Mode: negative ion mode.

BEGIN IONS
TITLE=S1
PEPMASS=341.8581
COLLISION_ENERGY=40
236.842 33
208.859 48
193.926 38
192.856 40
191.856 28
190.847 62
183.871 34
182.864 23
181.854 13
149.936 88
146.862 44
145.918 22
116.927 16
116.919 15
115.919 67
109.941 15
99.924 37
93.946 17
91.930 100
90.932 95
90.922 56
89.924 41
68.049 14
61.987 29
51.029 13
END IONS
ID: Likely inorganic or metal-containing ion. Elutes at 16.6 min.

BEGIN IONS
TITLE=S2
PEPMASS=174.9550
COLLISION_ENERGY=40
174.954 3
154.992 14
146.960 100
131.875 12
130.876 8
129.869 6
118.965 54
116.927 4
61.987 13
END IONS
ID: Likely inorganic or metal-containing ion. The spectrum may be mixed. Elutes at 17.3 min.

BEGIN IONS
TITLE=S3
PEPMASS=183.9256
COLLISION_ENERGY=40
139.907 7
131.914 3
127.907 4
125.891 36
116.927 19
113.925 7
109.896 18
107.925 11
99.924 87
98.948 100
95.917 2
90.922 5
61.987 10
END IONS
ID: Likely inorganic or metal-containing ion. Elutes at 14.6 min.

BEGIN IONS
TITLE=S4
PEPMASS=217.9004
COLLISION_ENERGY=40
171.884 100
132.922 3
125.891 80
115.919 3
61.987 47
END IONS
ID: Likely inorganic or metal-containing ion. The spectrum may be mixed. Elutes at 17.3 min.

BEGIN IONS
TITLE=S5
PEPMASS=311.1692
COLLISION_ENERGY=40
311.169 100 C17H27O3S- (precursor)
290.986 2
250.994 1
216.010 2
206.986 1
202.993 1
197.027 3 C9H9O3S-
191.048 1
183.011 42 C8H7O3S-
163.839 1
119.049 2
115.919 1
79.956 2
68.994 1
END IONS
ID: Ion formula probably C17H27O3S-. The call may need more than this one scan. Elutes at 17.3 min.
Structure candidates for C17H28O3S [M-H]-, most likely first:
  4-undecan-2-ylbenzenesulfonic acid, CCCCCCCCCC(C)c1ccc(S(=O)(=O)O)cc1 (13%)
  4-undecan-3-ylbenzenesulfonic acid, CCCCCCCCC(CC)c1ccc(S(=O)(=O)O)cc1 (3%)
  C11-LAS, CCCCCCC(CCCC)c1ccc(S(=O)(=O)O)cc1 (3%)
  none of these (81%)

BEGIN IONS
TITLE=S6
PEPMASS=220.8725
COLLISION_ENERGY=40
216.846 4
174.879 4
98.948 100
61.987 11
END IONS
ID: Likely inorganic or metal-containing ion. The spectrum may be mixed. Elutes at 17.3 min.

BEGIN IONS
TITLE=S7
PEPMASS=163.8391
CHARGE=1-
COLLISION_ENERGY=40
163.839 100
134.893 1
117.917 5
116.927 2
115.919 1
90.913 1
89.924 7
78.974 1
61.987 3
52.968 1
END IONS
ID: Likely inorganic or metal-containing ion. Elutes at 16.6 min.

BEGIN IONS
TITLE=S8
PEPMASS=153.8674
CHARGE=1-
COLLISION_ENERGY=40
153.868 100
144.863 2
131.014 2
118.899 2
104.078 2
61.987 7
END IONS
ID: Likely inorganic or metal-containing ion. Elutes at 17.2 min.

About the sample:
Organism: Mus musculus
Acquired on: Thermo Q Exactive Plus Orbitrap
Genotype: Fgf21 floxed control (wild type)
Method: negative ion mode, reversed phase C18
Time: 3 days post-surgery
Treatment: transverse aortic constriction
Material: heart
Sample: sample source: Heart
Data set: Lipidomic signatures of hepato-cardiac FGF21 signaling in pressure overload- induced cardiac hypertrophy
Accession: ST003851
